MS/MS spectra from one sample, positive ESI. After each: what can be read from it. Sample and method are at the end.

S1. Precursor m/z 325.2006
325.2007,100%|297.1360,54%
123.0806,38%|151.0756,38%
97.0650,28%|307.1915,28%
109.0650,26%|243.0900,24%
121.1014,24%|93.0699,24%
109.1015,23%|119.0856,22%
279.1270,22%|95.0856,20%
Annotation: Tentative composition C18H29O5+. Estimated probability 0.81. Retention time: 7.3 min.
Fragment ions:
- m/z 93.0699 C7H9+
- m/z 95.0856 C7H11+
- m/z 97.0650 C6H9O+
- m/z 109.0650 C7H9O+
- m/z 109.1015 C8H13+
- m/z 119.0856 C9H11+
- m/z 121.1014 C9H13+
- m/z 123.0806 C8H11O+
- m/z 151.0756 C9H11O2+
- m/z 307.1915 C18H27O4+
- m/z 325.2007 C18H29O5+ precursor

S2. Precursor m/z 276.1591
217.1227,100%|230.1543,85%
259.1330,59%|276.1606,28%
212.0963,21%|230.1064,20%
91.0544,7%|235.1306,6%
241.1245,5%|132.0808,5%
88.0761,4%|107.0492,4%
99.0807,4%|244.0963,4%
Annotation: Likely formula C16H21NO3 ([M+H]+, ion C16H22NO3+). Estimated probability 0.84. Retention time: 7.3 min.
Fragment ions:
- m/z 88.0761 C4H10NO+
- m/z 91.0544 C7H7+
- m/z 132.0808 C9H10N+
- m/z 217.1227 C14H17O2+
- m/z 230.1543 C15H20NO+
- m/z 259.1330 C16H19O3+
- m/z 276.1606 C16H22NO3+ precursor

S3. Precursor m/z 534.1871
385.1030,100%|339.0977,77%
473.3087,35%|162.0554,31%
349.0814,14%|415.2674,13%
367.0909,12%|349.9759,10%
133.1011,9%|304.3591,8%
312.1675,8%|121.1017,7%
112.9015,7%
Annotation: Likely formula C28H27N3O8 ([M+H]+, ion C28H28N3O8+). Estimated probability 0.83. Retention time: 7.4 min.
Fragment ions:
- m/z 121.1017 C9H13+
- m/z 133.1011 C10H13+
- m/z 162.0554 C9H8NO2+
- m/z 339.0977 C18H15N2O5+
- m/z 349.0814 C19H13N2O5+
- m/z 385.1030 C19H17N2O7+

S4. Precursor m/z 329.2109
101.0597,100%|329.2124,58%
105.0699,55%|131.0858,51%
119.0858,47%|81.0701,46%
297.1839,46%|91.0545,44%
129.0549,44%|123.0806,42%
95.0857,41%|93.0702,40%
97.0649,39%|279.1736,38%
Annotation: Tentatively the lipid FA 20:7;O methyl ester (C21H28O3, [M+H]+). Estimated probability 0.52. Retention time: 7.4 min.
Fragment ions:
- m/z 81.0701 C6H9+
- m/z 91.0545 C7H7+
- m/z 93.0702 C7H9+
- m/z 95.0857 C7H11+
- m/z 97.0649 C6H9O+
- m/z 101.0597 C5H9O2+
- m/z 105.0699 C8H9+
- m/z 119.0858 C9H11+
- m/z 123.0806 C8H11O+
- m/z 129.0549 C6H9O3+
- m/z 131.0858 C10H11+
- m/z 279.1736 C20H23O+
- m/z 297.1839 C20H25O2+
- m/z 329.2124 C21H29O3+ precursor

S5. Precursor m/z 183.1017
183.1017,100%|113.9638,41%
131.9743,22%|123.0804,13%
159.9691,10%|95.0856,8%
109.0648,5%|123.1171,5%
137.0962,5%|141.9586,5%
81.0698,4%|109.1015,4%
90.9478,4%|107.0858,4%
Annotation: The ion is C10H15O3+. This scan alone may not settle the call. Retention time: 7.4 min.

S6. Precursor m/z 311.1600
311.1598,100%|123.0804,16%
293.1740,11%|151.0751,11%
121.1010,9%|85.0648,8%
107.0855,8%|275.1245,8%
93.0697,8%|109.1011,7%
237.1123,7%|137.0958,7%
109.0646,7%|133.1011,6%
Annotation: Tentative composition C15H23N2O5+. The call may need more than this one scan. Estimated probability 0.66. Retention time: 7.5 min.
Fragment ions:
- m/z 85.0648 C5H9O+
- m/z 93.0697 C7H9+
- m/z 107.0855 C8H11+
- m/z 109.0646 C7H9O+
- m/z 109.1011 C8H13+
- m/z 121.1010 C9H13+
- m/z 123.0804 C8H11O+
- m/z 133.1011 C10H13+
- m/z 137.0958 C9H13O+
- m/z 151.0751 C9H11O2+
- m/z 237.1123 C13H17O4+
- m/z 311.1598 C15H23N2O5+ precursor

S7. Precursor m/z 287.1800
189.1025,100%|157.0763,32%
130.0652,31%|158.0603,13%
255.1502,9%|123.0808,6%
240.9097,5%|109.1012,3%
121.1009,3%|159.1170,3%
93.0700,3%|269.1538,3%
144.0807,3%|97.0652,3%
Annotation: Low-mass fragments fit 123.0808 C8H11O+. Retention time: 7.5 min.

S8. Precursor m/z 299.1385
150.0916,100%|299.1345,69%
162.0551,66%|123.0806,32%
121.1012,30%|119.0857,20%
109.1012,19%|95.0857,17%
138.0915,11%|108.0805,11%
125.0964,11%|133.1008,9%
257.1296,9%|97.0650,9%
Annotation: Low-mass fragments fit 150.0916 C9H12NO+, 138.0915 C8H12NO+, 133.1008 C10H13+, 125.0964 C8H13O+, 123.0806 C8H11O+, 121.1012 C9H13+, 119.0857 C9H11+, 109.1012 C8H13+, 108.0805 C7H10N+, 97.0650 C6H9O+, 95.0857 C7H11+. Formula candidates: C17H19N2O3+ (93% of fragment height). Retention time: 7.5 min.

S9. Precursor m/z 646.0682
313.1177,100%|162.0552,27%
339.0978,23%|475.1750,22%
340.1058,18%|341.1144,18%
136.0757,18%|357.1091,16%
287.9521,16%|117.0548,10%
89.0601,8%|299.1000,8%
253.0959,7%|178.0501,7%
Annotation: Low-mass fragments fit 136.0757 C8H10NO+, 117.0548 C5H9O3+, 89.0601 C4H9O2+. Retention time: 7.5 min.

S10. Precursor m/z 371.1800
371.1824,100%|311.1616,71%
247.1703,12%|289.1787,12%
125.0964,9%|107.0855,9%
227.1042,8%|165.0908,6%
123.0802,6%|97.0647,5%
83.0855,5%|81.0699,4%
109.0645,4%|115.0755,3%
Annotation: Low-mass fragments fit 125.0964 C8H13O+, 107.0855 C8H11+, 83.0855 C6H11+, 81.0699 C6H9+. Retention time: 7.6 min.

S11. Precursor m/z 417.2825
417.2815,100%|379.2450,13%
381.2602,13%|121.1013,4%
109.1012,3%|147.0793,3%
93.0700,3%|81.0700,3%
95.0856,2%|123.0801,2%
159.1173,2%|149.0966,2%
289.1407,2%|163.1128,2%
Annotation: Likely formula C20H42O7 ([M+Na]+, ion C20H42NaO7+). Class: Organooxygen compounds. This ion alone may not settle the call. Estimated probability 0.92. Retention time: 7.6 min.
Fragment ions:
- m/z 81.0700 C6H9+
- m/z 93.0700 C7H9+
- m/z 95.0856 C7H11+
- m/z 109.1012 C8H13+
- m/z 121.1013 C9H13+
- m/z 123.0801 C8H11O+
- m/z 149.0966 C10H13O+
- m/z 159.1173 C12H15+
- m/z 163.1128 C11H15O+
- m/z 417.2815 C20H42NaO7+ precursor

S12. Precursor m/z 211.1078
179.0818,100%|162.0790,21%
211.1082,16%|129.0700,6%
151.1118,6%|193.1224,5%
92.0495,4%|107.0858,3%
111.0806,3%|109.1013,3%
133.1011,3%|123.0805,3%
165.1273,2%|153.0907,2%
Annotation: Likely formula C10H14N2O3 ([M+H]+, ion C10H15N2O3+). Estimated probability 0.78. Retention time: 7.9 min.
Fragment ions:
- m/z 162.0790 C9H10N2O+•
- m/z 179.0818 C9H11N2O2+
- m/z 211.1082 C10H15N2O3+ precursor

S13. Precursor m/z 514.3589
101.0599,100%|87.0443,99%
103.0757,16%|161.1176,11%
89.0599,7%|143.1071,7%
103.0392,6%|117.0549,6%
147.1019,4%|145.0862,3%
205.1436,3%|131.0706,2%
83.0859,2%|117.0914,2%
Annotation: Likely formula C24H48O10 ([M+NH4]+, ion C24H52NO10+). Estimated probability 0.90. Retention time: 8.0 min.
Fragment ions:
- m/z 87.0443 C4H7O2+
- m/z 89.0599 C4H9O2+
- m/z 101.0599 C5H9O2+
- m/z 103.0392 C4H7O3+
- m/z 103.0757 C5H11O2+
- m/z 117.0549 C5H9O3+
- m/z 143.1071 C8H15O2+
- m/z 161.1176 C8H17O3+

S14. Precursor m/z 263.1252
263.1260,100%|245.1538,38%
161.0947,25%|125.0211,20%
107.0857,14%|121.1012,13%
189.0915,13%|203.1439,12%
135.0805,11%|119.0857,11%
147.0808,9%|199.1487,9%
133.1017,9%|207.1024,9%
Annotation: Likely formula C13H20O4 ([M+Na]+, ion C13H20NaO4+). Estimated probability 0.92. Retention time: 8.2 min.
Fragment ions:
- m/z 107.0857 C8H11+
- m/z 119.0857 C9H11+
- m/z 121.1012 C9H13+
- m/z 125.0211 C4H6NaO3+
- m/z 133.1017 C10H13+
- m/z 135.0805 C9H11O+
- m/z 147.0808 C10H11O+
- m/z 161.0947 C9H14NaO+
- m/z 189.0915 C12H13O2+
- m/z 207.1024 C12H15O3+
- m/z 263.1260 C13H20NaO4+ precursor

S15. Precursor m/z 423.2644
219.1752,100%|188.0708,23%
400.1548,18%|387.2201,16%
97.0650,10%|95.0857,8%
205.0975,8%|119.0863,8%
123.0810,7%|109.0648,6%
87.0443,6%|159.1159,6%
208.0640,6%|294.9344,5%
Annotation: Tentative composition C26H35N2O3+. Estimated probability 0.81. Retention time: 8.4 min.
Fragment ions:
- m/z 87.0443 C4H7O2+
- m/z 95.0857 C7H11+
- m/z 97.0650 C6H9O+
- m/z 109.0648 C7H9O+
- m/z 119.0863 C9H11+
- m/z 123.0810 C8H11O+
- m/z 188.0708 C11H10NO2+
- m/z 205.0975 C11H13N2O2+
- m/z 219.1752 C15H23O+
- m/z 387.2201 C26H29NO2+•

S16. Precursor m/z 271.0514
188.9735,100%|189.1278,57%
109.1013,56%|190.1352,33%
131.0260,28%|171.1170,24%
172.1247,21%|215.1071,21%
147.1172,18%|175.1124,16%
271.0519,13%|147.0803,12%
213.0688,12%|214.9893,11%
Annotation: Mass differences fit C4H8 to 214.9893. Retention time: 8.5 min.

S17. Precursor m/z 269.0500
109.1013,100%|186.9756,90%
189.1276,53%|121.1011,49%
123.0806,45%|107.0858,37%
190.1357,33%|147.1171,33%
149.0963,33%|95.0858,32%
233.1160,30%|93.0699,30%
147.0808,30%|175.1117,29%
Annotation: Low-mass fragments fit 149.0963 C10H13O+, 107.0858 C8H11+, 95.0858 C7H11+. Retention time: 8.5 min.

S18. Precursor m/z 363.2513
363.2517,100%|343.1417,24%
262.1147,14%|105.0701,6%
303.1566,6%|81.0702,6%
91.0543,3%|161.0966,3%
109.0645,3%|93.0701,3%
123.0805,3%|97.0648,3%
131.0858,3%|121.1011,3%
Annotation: Low-mass fragments fit 131.0858 C10H11+, 123.0805 C8H11O+, 121.1011 C9H13+, 105.0701 C8H9+, 97.0648 C6H9O+, 93.0701 C7H9+, 91.0543 C7H7+, 81.0702 C6H9+. Retention time: 8.6 min.

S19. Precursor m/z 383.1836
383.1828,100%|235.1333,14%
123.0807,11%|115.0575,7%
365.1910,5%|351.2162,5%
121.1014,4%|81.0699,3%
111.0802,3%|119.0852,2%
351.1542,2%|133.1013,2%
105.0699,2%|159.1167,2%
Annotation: Tentative composition C21H28NaO5+. Estimated probability 0.83. Retention time: 8.8 min.
Fragment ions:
- m/z 81.0699 C6H9+
- m/z 105.0699 C8H9+
- m/z 111.0802 C7H11O+
- m/z 119.0852 C9H11+
- m/z 121.1014 C9H13+
- m/z 123.0807 C8H11O+
- m/z 133.1013 C10H13+
- m/z 159.1167 C12H15+
- m/z 235.1333 C14H19O3+
- m/z 383.1828 C21H28NaO5+ precursor

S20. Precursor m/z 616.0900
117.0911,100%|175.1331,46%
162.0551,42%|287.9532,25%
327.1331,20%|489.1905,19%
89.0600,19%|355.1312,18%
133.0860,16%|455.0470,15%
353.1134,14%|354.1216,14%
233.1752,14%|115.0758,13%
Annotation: Low-mass fragments fit 133.0860 C6H13O3+, 117.0911 C6H13O2+, 115.0758 C6H11O2+, 89.0600 C4H9O2+. Retention time: 9.0 min.

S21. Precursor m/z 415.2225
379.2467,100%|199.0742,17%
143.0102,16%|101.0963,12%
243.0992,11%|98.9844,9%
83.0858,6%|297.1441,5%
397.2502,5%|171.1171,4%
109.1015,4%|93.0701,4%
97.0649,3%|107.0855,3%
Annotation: Mass differences fit HCl to 379.2467. Low-mass fragments fit 101.0963 C6H13O+, 83.0858 C6H11+. Retention time: 9.1 min.

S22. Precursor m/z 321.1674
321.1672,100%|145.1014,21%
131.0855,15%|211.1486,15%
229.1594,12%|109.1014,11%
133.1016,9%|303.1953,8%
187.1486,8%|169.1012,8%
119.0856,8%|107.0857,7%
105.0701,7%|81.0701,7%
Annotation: Likely formula C16H26O5 ([M+Na]+, ion C16H26NaO5+). Estimated probability 0.74. Retention time: 9.3 min.
Fragment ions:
- m/z 81.0701 C6H9+
- m/z 105.0701 C8H9+
- m/z 107.0857 C8H11+
- m/z 109.1014 C8H13+
- m/z 119.0856 C9H11+
- m/z 131.0855 C10H11+
- m/z 133.1016 C10H13+
- m/z 145.1014 C11H13+
- m/z 169.1012 C13H13+
- m/z 187.1486 C14H19+
- m/z 229.1594 C16H21O+
- m/z 321.1672 C16H26NaO5+ precursor

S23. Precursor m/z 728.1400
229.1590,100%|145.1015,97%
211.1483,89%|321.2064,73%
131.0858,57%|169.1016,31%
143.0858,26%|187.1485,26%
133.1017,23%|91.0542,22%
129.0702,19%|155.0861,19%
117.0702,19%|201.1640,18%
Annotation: Low-mass fragments fit 169.1016 C13H13+, 155.0861 C12H11+, 145.1015 C11H13+, 143.0858 C11H11+, 133.1017 C10H13+, 131.0858 C10H11+, 129.0702 C10H9+, 117.0702 C9H9+, 91.0542 C7H7+. Retention time: 9.4 min.

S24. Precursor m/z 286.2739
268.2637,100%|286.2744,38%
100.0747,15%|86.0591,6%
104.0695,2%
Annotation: Likely formula C17H35NO2 ([M+H]+, ion C17H36NO2+). Estimated probability 0.89. Retention time: 9.5 min.
Fragment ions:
- m/z 86.0591 C4H8NO+
- m/z 268.2637 C17H34NO+
- m/z 286.2744 C17H36NO2+ precursor

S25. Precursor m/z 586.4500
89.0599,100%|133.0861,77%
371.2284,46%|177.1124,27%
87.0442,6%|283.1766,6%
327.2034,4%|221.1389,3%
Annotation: Likely formula C29H60O10 ([M+NH4]+, ion C29H64NO10+). Estimated probability 0.83. Retention time: 9.5 min.
Fragment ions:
- m/z 87.0442 C4H7O2+
- m/z 89.0599 C4H9O2+
- m/z 133.0861 C6H13O3+
- m/z 177.1124 C8H17O4+
- m/z 283.1766 C12H27O7+
- m/z 371.2284 C16H35O9+

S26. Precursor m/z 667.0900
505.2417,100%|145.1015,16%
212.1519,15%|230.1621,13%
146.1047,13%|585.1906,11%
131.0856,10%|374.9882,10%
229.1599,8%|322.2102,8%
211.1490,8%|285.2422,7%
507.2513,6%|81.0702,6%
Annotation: Low-mass fragments fit 145.1015 C11H13+, 131.0856 C10H11+, 81.0702 C6H9+. Retention time: 9.7 min.

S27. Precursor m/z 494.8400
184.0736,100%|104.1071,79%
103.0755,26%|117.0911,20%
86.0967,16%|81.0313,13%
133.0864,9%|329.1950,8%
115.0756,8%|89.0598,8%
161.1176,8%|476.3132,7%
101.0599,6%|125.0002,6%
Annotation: Low-mass fragments fit 161.1176 C8H17O3+, 133.0864 C6H13O3+, 117.0911 C6H13O2+, 115.0756 C6H11O2+, 104.1071 C5H14NO+, 103.0755 C5H11O2+, 101.0599 C5H9O2+, 89.0598 C4H9O2+, 86.0967 C5H12N+. Retention time: 9.9 min.

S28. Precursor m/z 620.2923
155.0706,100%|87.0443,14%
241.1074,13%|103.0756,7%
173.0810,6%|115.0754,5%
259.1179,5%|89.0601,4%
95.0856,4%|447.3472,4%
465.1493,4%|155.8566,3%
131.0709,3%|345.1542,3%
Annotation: Likely formula C28H42O14 ([M+NH4]+, ion C28H46NO14+). Estimated probability 0.75. Retention time: 10.0 min.
Ranked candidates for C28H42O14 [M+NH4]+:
- CC1CC(=O)OC(C)CC(=O)OC(C)CC(=O)OC(C)CC(=O)OC(C)CC(=O)OC(C)CC(=O)OC(C)CC(=O)O1 (46%)
- CCC1OC(=O)C(CC)OC(=O)C(CC)OC(=O)C(CC)OC(=O)C(CC)OC(=O)C(CC)OC(=O)C(CC)OC1=O (13%)
- something else (41%)
Fragment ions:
- m/z 87.0443 C4H7O2+
- m/z 89.0601 C4H9O2+
- m/z 95.0856 C7H11+
- m/z 103.0756 C5H11O2+
- m/z 115.0754 C6H11O2+
- m/z 155.0706 C8H11O3+
- m/z 173.0810 C8H13O4+
- m/z 241.1074 C12H17O5+
- m/z 259.1179 C12H19O6+

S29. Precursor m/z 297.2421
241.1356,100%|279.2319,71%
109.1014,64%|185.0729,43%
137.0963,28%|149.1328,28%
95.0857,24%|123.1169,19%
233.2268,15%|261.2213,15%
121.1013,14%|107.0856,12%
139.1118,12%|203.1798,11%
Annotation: Likely formula C18H32O3 ([M+H]+, ion C18H33O3+). Estimated probability 0.76. Retention time: 10.2 min.
Fragment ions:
- m/z 95.0857 C7H11+
- m/z 107.0856 C8H11+
- m/z 109.1014 C8H13+
- m/z 121.1013 C9H13+
- m/z 123.1169 C9H15+
- m/z 137.0963 C9H13O+
- m/z 139.1118 C9H15O+
- m/z 149.1328 C11H17+
- m/z 203.1798 C15H23+
- m/z 233.2268 C17H29+
- m/z 261.2213 C18H29O+
- m/z 279.2319 C18H31O2+

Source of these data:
Source: Pseudo-nitzschia hasleana
Acquired on: Q-Exactive
Preparation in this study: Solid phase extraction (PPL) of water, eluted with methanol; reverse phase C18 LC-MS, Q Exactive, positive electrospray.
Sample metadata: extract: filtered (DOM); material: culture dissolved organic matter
Study: Pseudonitzschia Metabolomes
